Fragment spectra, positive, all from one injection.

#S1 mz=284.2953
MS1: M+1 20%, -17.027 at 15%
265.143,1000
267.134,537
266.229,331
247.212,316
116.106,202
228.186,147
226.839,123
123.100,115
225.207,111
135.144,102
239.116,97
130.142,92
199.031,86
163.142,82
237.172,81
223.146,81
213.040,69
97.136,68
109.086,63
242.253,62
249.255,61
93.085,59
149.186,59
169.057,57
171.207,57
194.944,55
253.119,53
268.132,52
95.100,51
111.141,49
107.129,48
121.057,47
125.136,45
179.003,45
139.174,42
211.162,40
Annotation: Best ion formula, uncertain: C18H38NO+. Some main peaks are unassigned, so the spectrum may be mixed. Eluted at 2952 s. Collision energy 35.

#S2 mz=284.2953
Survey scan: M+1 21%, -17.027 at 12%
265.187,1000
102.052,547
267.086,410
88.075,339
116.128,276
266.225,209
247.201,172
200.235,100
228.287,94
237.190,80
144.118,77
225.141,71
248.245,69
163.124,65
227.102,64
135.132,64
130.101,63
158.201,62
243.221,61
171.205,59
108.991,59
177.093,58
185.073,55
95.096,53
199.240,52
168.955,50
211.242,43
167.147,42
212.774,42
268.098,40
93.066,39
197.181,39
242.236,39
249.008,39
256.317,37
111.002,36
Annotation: Best ion formula, uncertain: C18H38NO+. Some main peaks are unassigned, so the spectrum may be mixed. Eluted at 2950 s. Collision energy 35.

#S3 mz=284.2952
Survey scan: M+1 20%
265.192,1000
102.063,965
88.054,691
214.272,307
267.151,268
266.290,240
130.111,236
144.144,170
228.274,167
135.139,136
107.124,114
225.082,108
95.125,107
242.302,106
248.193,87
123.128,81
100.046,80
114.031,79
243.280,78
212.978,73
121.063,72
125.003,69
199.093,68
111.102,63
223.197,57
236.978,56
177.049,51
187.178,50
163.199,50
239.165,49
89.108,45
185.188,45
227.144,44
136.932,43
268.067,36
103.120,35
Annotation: Best ion formula, uncertain: C18H38NO+. Some main peaks are unassigned, so the spectrum may be mixed. Eluted at 2934 s. Collision energy 35.

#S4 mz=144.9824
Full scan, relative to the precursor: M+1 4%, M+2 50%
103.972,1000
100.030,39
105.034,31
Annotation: Likely inorganic or metal-containing ion. Eluted at 2973 s. Collision energy 35.

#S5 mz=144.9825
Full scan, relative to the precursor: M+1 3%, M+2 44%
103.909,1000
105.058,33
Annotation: Likely inorganic or metal-containing ion. Eluted at 3012 s. Collision energy 35.

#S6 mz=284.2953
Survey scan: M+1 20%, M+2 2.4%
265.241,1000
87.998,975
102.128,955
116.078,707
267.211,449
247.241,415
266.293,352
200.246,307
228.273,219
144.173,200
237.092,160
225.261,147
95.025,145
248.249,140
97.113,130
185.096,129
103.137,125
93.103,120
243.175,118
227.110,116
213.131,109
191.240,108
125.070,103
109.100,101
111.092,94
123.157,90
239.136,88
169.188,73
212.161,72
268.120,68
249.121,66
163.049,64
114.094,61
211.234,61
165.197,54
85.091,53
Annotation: Best ion formula, uncertain: C18H38NO+. Some main peaks are unassigned, so the spectrum may be mixed. Eluted at 2944 s. Collision energy 35.

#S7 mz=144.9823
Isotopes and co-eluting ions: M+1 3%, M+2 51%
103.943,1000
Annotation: Likely inorganic or metal-containing ion. Eluted at 3004 s. Collision energy 35.

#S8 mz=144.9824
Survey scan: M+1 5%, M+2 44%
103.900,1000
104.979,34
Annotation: Likely inorganic or metal-containing ion. Eluted at 3002 s. Collision energy 35.

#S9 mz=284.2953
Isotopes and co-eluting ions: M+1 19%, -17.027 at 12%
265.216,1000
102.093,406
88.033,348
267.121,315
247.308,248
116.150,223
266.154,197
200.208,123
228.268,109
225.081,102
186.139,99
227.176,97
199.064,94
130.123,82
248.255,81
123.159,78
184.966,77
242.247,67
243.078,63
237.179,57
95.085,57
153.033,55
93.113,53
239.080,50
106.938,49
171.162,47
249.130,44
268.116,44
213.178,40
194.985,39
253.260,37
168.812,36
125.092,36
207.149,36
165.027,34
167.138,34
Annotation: Best ion formula, uncertain: C18H38NO+. Some main peaks are unassigned, so the spectrum may be mixed. Eluted at 2923 s. Collision energy 35.

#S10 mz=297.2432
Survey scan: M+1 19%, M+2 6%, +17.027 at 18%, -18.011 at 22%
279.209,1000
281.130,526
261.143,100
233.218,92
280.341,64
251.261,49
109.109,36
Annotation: Best ion formula, uncertain: C18H33O3+. A better scan would help confirm this. Some main peaks are unassigned, so the spectrum may be mixed. Eluted at 2742 s. Collision energy 35.

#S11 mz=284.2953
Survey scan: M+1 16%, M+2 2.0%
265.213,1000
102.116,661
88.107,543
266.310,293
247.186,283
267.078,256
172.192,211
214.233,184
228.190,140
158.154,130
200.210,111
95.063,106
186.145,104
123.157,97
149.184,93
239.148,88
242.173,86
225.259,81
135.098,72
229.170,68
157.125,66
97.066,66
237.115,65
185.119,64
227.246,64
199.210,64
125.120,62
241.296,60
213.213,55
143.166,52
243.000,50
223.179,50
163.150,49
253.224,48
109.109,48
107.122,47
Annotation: Best ion formula, uncertain: C18H38NO+. Some main peaks are unassigned, so the spectrum may be mixed. Eluted at 2947 s. Collision energy 35.

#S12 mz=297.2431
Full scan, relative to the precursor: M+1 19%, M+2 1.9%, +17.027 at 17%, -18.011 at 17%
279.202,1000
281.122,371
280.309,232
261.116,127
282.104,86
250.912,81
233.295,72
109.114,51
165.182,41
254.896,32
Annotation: Best ion formula, uncertain: C18H33O3+. A better scan would help confirm this. Some main peaks are unassigned, so the spectrum may be mixed. Eluted at 2732 s. Collision energy 35.

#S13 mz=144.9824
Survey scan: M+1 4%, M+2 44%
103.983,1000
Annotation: Likely inorganic or metal-containing ion. Eluted at 3017 s. Collision energy 35.

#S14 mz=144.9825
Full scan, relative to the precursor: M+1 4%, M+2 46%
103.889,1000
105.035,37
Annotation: Likely inorganic or metal-containing ion. Eluted at 3015 s. Collision energy 35.

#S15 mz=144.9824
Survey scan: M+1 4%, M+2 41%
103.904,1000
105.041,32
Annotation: Likely inorganic or metal-containing ion. Eluted at 3007 s. Collision energy 35.

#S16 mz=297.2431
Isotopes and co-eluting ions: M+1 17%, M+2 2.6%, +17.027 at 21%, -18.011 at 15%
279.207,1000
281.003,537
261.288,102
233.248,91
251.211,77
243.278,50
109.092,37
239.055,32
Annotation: Best ion formula, uncertain: C18H33O3+. A better scan would help confirm this. Some main peaks are unassigned, so the spectrum may be mixed. Eluted at 2739 s. Collision energy 35.

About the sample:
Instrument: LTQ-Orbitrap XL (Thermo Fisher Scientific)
Run details: a blank or control run
Project: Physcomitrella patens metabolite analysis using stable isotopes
